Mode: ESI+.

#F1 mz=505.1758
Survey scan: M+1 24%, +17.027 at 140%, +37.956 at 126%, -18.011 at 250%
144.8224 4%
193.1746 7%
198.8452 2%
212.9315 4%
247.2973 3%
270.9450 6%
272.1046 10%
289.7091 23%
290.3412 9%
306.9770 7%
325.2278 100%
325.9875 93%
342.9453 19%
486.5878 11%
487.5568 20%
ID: Tentative composition C18H33O16+. This ion alone may not settle the call. Some main peaks are unassigned, so the spectrum may be mixed. Observed at 13.2 min. Collision energy 35.

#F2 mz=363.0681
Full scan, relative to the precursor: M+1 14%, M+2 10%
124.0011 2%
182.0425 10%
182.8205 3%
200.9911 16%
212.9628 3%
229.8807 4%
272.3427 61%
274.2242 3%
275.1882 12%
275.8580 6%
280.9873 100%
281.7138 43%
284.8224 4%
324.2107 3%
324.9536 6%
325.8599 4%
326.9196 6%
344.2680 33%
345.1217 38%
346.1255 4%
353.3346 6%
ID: Tentative composition C15H16NaO9+. This ion alone may not settle the call. Some main peaks are unassigned, so the spectrum may be mixed. Observed at 13.2 min. Collision energy 35.

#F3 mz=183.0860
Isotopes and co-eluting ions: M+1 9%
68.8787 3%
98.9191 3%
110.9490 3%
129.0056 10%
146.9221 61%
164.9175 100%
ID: Ion formula C6H15O6+; adduct and structure open. A better scan would help confirm this. Some main peaks are unassigned, so the spectrum may be mixed. Observed at 13.2 min. Collision energy 35.

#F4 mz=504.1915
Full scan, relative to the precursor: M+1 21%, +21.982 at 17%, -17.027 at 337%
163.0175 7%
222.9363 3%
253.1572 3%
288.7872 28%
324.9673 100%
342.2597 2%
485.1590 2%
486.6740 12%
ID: Tentative composition C18H34NO15+. This ion alone may not settle the call. Some main peaks are unassigned, so the spectrum may be mixed. Observed at 13.2 min. Collision energy 35.

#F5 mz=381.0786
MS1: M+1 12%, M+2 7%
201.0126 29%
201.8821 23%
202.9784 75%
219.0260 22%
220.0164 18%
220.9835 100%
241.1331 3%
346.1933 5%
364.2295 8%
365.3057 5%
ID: Tentative composition C12H22KO11+. This ion alone may not settle the call. Some main peaks are unassigned, so the spectrum may be mixed. Observed at 13.4 min. Collision energy 35.

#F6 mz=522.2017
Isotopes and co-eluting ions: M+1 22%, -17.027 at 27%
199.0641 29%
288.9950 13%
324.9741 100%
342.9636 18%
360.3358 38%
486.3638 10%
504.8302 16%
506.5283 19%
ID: Ion formula C18H36NO16+; adduct and structure open. A better scan would help confirm this. Observed at 13.4 min. Collision energy 35.

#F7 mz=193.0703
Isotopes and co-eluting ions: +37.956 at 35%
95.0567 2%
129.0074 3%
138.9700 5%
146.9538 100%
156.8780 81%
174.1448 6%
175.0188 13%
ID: Tentative composition C7H13O6+. A better scan would help confirm this. Some main peaks are unassigned, so the spectrum may be mixed. Observed at 13.4 min. Collision energy 35.

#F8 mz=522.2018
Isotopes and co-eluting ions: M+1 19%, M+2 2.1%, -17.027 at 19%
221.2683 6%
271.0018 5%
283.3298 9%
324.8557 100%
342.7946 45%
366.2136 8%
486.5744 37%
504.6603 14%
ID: Ion formula C18H36NO16+; adduct and structure open. A better scan would help confirm this. Some main peaks are unassigned, so the spectrum may be mixed. Observed at 13.4 min. Collision energy 35.

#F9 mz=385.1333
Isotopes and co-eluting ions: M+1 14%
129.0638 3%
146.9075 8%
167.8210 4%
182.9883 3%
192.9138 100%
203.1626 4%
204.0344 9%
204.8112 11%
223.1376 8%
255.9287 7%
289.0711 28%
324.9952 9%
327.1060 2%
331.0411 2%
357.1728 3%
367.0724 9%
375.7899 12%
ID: Ion formula C14H25O12+; adduct and structure open. This ion alone may not settle the call. Some main peaks are unassigned, so the spectrum may be mixed. Observed at 13.5 min. Collision energy 35.

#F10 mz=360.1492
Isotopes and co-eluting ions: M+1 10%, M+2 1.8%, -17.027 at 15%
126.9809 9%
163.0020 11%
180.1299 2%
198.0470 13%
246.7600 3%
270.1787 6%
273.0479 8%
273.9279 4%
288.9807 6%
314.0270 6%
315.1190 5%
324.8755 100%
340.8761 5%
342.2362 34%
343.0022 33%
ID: Tentative composition C12H26NO11+. This ion alone may not settle the call. Some main peaks are unassigned, so the spectrum may be mixed. Observed at 13.5 min. Collision energy 35.

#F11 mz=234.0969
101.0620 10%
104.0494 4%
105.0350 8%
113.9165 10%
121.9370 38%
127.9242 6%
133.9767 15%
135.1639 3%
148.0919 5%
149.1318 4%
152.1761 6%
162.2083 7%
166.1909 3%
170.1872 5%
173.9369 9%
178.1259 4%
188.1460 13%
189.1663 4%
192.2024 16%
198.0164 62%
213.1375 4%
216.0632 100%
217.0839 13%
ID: Tentative composition C9H16NO6+. This ion alone may not settle the call. Some main peaks are unassigned, so the spectrum may be mixed. Observed at 13.5 min. Collision energy 35.

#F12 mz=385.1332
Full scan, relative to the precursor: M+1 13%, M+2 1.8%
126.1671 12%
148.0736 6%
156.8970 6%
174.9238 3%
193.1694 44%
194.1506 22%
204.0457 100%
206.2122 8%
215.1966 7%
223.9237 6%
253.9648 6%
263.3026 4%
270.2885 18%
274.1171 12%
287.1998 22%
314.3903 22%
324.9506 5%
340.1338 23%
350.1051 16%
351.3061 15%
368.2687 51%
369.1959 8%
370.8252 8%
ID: Tentative composition C14H25O12+. This ion alone may not settle the call. Some main peaks are unassigned, so the spectrum may be mixed. Observed at 13.6 min. Collision energy 35.

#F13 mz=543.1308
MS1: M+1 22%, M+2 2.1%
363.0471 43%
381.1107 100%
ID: Ion formula C21H28NaO15+; adduct and structure open. A better scan would help confirm this. Some main peaks are unassigned, so the spectrum may be mixed. Observed at 13.6 min. Collision energy 35.

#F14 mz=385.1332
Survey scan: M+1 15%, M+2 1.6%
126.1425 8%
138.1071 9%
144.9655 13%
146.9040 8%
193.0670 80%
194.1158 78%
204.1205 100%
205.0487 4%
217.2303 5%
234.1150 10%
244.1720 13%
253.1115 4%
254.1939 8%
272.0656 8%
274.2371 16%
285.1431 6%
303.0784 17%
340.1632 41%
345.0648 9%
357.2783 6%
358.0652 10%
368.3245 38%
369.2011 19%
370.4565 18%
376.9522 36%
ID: Tentative composition C14H25O12+. This ion alone may not settle the call. Some main peaks are unassigned, so the spectrum may be mixed. Observed at 13.6 min. Collision energy 35.

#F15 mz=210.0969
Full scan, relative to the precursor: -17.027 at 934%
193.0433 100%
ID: Tentative composition C7H16NO6+. This ion alone may not settle the call. Some main peaks are unassigned, so the spectrum may be mixed. Observed at 13.6 min. Collision energy 35.

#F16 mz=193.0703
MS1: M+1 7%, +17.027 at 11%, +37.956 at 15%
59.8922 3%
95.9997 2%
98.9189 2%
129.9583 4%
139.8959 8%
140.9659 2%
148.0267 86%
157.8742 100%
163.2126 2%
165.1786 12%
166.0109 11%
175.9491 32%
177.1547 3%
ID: Ion formula C7H13O6+; adduct and structure open. A better scan would help confirm this. Some main peaks are unassigned, so the spectrum may be mixed. Observed at 13.6 min. Collision energy 35.

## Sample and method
Listed for the study as a whole: Petroselinum crispum, blank sample
Mass spectrometer: LTQ-FT (Thermo Fisher Scientific)
Sample metadata: organism: Petroselinum crispum; cultivar: Paramount; tissue: shoot; treatment: greenhouse grown, 34S labeled
Project: LC-MS analysis of parsley
